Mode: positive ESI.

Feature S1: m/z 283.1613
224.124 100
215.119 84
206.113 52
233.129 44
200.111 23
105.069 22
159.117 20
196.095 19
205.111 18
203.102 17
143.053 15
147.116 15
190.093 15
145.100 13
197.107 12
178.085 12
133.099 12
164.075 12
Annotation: No confident formula. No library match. Elutes at 296 s.

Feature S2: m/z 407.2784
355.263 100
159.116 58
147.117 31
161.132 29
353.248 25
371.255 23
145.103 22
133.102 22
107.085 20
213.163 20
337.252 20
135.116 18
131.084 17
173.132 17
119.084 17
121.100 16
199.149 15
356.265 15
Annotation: The ion is C24H39O5+. Class: Steroids and steroid derivatives. Elutes at 304 s.
Fragment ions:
- 107.085 C8H11+
- 119.084 C9H11+
- 121.100 C9H13+
- 131.084 C10H11+
- 135.116 C10H15+
- 147.117 C11H15+
- 159.116 C12H15+
- 161.132 C12H17+
- 173.132 C13H17+
- 213.163 C16H21+
- 371.255 C24H35O3+ loss of 2 H2O

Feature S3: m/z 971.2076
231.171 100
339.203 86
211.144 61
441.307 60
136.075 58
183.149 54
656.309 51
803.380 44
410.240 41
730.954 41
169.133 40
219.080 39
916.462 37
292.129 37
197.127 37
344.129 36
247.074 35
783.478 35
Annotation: Fragments with one fitting formula: 169.133 C9H17N2O+, 136.075 C8H10NO+. Often a marker: 136.075 (tyrosine immonium); isomers are possible. No confident formula. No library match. Elutes at 307 s.

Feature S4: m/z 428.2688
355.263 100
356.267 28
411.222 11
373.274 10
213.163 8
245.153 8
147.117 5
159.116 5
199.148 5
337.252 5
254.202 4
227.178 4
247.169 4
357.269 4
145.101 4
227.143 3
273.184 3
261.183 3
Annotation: Fragments with one fitting formula: 159.116 C12H15+, 147.117 C11H15+. No confident formula. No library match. Elutes at 313 s.

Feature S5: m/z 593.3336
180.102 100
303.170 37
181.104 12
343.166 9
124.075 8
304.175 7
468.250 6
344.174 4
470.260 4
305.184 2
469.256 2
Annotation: Tentatively Urobilinogen, CCC1=C(C)C(Cc2[nH]c(Cc3[nH]c(CC4NC(=O)C(C)=C4CC)c(C)c3CCC(=O)O)c(CCC(=O)O)c2C)NC1=O (C33H44N4O6, [M+H]+). Elutes at 324 s.
Fragment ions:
- 124.075 C7H10NO+
- 180.102 C10H14NO2+
- 303.170 C17H23N2O3+
- 344.174 C22H22N3O+
- 468.250 C31H34NO3+
Chance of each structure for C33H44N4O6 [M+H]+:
- 0.65 Urobilinogen, CCC1=C(C)C(Cc2[nH]c(Cc3[nH]c(CC4NC(=O)C(C)=C4CC)c(C)c3CCC(=O)O)c(CCC(=O)O)c2C)NC1=O
- 0.06 CCC1=C(C)C(Cc2[nH]c(Cc3[nH]c(CC4NC(=O)C(CC)=C4C)c(C)c3CCC(=O)O)c(CCC(=O)O)c2C)NC1=O
- 0.29 not listed

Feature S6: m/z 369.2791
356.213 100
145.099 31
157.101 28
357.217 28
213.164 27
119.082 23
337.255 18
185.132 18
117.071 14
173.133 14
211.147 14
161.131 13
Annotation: The ion is C25H37O2+. This scan alone may not settle the call. Elutes at 359 s.

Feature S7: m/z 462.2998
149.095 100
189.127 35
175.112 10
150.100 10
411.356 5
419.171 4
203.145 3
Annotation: Best ion formula, uncertain: C23H45NO6P+. This scan alone may not settle the call. Elutes at 387 s.
Fragment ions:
- 149.095 C10H13O+
- 189.127 C13H17O+

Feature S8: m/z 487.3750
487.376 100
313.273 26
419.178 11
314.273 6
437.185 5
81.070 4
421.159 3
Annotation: Best ion formula, uncertain: C29H52NaO4+. Another ion of the same compound would help confirm this. Elutes at 388 s.
Fragment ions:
- 81.070 C6H9+
- 313.273 C19H37O3+
- 487.376 precursor

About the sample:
Organism or sample type: Mus musculus
Mass spectrometer: impact
Method: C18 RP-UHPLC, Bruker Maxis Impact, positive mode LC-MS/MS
